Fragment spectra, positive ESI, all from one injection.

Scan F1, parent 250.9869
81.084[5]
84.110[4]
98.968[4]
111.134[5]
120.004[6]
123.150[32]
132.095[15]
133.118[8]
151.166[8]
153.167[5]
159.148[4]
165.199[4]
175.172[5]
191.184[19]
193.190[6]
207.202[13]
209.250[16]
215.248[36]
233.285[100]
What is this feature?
Likely inorganic or metal-containing ion. This scan alone may not settle the call. Eluted at 80.7 min.

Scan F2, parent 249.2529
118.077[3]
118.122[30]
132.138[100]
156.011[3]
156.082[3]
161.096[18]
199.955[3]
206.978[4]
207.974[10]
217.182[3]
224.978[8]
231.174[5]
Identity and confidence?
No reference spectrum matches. No formula scored well. By mass alone: 132.138 C7H18NO+, 118.122 C6H16NO+. Eluted at 80.3 min.

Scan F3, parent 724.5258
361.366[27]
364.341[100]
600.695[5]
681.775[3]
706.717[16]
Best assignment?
Ion formula C41H75NO7P+; adduct and structure open. This scan alone may not settle the call. Some main peaks are unassigned, so the spectrum may be mixed. Eluted at 79.9 min.

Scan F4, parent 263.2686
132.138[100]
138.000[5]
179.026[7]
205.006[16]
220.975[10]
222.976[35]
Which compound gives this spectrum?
Best ion formula, uncertain: C14H35N2O2+. Eluted at 80.6 min.
Peak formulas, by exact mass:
132.138 = C7H18NO+

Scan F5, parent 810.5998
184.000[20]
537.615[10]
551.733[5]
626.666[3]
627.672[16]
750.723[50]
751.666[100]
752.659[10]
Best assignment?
Best ion formula, uncertain: C46H85NO8P+. Some main peaks are unassigned, so the spectrum may be mixed. Eluted at 80.5 min.

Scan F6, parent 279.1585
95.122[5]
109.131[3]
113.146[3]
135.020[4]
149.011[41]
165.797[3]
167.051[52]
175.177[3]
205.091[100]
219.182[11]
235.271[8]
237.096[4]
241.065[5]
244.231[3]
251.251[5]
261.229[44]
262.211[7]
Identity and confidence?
Ion formula C16H23O4+; adduct and structure open. This scan alone may not settle the call. Some main peaks are unassigned, so the spectrum may be mixed. Eluted at 80.0 min.

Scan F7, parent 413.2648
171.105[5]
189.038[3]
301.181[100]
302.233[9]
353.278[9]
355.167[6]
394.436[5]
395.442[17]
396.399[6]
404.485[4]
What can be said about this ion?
Best ion formula, uncertain: C24H38NaO4+. Eluted at 80.2 min.
Peak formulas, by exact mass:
301.181 = C19H25O3+

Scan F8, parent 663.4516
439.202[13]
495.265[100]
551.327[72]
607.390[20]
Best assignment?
[M+H]+ of C42H63O4P, probably Tris(2,4-di-tert-butylphenyl)phosphate, CC(C)(C)c1ccc(OP(=O)(Oc2ccc(C(C)(C)C)cc2C(C)(C)C)Oc2ccc(C(C)(C)C)cc2C(C)(C)C)c(C(C)(C)C)c1. Eluted at 80.7 min.
Peak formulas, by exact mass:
607.390 = C38H56O4P+ (loss of C4H8)
551.327 = C34H48O4P+
495.265 = C30H40O4P+
439.202 = C26H32O4P+
Chance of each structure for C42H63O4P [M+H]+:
0.80 Tris(2,4-di-tert-butylphenyl)phosphate, CC(C)(C)c1ccc(OP(=O)(Oc2ccc(C(C)(C)C)cc2C(C)(C)C)Oc2ccc(C(C)(C)C)cc2C(C)(C)C)c(C(C)(C)C)c1
0.04 tris(3,5-ditert-butylphenyl) phosphate, CC(C)(C)c1cc(OP(=O)(Oc2cc(C(C)(C)C)cc(C(C)(C)C)c2)Oc2cc(C(C)(C)C)cc(C(C)(C)C)c2)cc(C(C)(C)C)c1
0.16 something else

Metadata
Organism or sample type: Papio anubis
MS platform: LTQ Orbitrap Velos (Thermo Scientific)
Preparation in this study: Lipid extraction from fetal left ventricle tissue; nanoACQUITY UPLC HSS T3 reverse-phase column, positive ESI, LTQ Orbitrap Velos, m/z 200-2000.
Material: fetal cardiac tissue
Title: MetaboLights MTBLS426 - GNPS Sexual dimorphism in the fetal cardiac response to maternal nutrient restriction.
